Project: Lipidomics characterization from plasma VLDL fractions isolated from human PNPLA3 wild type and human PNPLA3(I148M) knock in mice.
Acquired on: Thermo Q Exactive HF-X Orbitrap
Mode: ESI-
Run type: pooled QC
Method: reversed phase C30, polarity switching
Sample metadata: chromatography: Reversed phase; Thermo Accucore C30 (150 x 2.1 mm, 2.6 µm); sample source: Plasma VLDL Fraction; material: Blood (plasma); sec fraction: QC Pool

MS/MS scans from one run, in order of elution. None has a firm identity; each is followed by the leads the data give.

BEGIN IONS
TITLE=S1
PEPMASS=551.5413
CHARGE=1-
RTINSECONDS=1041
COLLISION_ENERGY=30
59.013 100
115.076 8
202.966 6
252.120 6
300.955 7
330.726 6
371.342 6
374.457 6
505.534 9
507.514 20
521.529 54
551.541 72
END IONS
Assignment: Ion formula C36H71O3-; adduct and structure open.

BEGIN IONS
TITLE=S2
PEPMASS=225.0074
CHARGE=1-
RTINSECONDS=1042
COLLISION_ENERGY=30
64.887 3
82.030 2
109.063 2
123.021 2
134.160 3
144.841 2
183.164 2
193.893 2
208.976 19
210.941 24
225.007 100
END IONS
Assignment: Reads as inorganic or metal-containing ion.

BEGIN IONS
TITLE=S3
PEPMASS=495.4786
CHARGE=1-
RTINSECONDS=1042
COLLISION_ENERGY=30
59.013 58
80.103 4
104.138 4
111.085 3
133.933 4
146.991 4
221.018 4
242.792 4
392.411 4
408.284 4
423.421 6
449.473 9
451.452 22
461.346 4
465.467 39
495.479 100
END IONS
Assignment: Ion formula C32H63O3-; adduct and structure open.
Assigned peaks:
  m/z 423.421 C28H55O2- (C4H8O lost)
  m/z 449.473 C31H61O- (CH2O2 lost)
  m/z 451.452 C30H59O2- (C2H4O lost)
  m/z 465.467 C31H61O2- (CH2O lost)
  m/z 495.479 precursor

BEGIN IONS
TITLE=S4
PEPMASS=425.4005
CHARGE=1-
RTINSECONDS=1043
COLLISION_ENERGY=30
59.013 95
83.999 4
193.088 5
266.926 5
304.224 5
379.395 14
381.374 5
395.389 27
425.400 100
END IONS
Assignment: Ion formula C27H53O3-; adduct and structure open.

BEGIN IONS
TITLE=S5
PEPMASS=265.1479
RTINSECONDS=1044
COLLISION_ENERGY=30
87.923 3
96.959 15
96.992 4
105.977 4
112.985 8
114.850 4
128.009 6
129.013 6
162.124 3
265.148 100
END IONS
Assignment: Tentatively Dodecyl sulfate, CCCCCCCCCCCCOS(=O)(=O)O or a related isomer (C12H26O4S, [M-H]-).

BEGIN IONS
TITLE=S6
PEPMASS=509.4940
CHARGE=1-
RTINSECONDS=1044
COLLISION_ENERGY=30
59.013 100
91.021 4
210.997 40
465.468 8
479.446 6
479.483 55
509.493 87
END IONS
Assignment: Ion formula C33H65O3-; adduct and structure open.

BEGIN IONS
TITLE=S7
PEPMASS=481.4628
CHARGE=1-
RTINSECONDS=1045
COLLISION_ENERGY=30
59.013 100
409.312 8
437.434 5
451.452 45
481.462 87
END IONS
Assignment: Ion formula C31H61O3-; adduct and structure open.

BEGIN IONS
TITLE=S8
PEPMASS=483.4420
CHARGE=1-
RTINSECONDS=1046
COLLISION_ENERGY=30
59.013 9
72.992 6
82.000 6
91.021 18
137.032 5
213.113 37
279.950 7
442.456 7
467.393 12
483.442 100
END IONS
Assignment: Ion formula probably C30H59O4-. The spectrum may be mixed.

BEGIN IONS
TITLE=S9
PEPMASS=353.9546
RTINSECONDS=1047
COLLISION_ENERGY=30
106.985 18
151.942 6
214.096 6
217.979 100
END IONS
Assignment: Reads as inorganic or metal-containing ion.

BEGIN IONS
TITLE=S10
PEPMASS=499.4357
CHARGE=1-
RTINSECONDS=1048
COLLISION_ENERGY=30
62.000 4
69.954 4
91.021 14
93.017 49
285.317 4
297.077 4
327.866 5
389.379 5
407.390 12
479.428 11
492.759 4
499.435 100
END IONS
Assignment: Ion formula probably C30H59O5-. This ion alone may not settle the call.

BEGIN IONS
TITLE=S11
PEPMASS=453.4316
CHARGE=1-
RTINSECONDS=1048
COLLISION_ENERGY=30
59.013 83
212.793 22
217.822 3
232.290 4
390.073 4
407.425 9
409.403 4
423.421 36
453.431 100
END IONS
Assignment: Ion formula C29H57O3-; adduct and structure open.

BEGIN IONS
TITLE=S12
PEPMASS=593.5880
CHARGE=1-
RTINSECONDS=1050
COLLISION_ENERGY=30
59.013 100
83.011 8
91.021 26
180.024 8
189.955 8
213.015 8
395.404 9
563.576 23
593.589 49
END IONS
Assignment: Ion formula probably C39H77O3-.
Assigned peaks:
  m/z 59.013 C2H3O2-
  m/z 563.576 C38H75O2- (CH2O lost)
  m/z 593.589 precursor

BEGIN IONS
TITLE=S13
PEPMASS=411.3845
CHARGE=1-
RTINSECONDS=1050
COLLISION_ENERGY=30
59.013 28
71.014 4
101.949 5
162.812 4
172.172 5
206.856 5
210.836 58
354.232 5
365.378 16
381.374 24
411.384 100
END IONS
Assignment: Neutral losses: CH2O to 381.374, CH2O2 to 365.378.

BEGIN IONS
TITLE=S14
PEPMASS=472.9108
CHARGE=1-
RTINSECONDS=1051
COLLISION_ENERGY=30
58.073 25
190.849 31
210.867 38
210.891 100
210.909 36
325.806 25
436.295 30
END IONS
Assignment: Reads as inorganic or metal-containing ion. The spectrum may be mixed.

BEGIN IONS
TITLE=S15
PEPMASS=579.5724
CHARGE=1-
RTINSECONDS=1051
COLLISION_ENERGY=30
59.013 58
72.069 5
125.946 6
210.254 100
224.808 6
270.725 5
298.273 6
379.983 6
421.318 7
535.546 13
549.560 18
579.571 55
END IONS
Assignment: Ion formula probably C38H75O3-.

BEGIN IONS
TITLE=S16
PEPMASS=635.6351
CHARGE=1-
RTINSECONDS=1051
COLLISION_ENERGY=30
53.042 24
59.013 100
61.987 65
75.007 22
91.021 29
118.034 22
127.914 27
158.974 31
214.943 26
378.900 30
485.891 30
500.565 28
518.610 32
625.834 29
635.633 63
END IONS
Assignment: Reads as inorganic or metal-containing ion.

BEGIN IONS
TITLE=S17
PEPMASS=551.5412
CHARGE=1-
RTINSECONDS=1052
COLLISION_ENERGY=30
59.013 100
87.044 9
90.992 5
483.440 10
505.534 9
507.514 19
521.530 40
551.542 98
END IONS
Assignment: Ion formula C36H71O3-; adduct and structure open.

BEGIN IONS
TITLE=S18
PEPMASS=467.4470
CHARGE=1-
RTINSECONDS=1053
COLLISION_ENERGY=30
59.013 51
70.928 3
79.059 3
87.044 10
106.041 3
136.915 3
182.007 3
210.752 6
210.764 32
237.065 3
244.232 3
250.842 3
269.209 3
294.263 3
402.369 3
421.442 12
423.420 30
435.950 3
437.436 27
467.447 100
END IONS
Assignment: Ion formula C30H59O3-; adduct and structure open. A better scan would help confirm this.

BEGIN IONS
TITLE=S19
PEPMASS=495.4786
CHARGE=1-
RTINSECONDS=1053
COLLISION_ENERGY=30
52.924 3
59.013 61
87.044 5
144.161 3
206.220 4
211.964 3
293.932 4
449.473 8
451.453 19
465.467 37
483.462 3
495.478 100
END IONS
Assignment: Ion formula C32H63O3-; adduct and structure open.
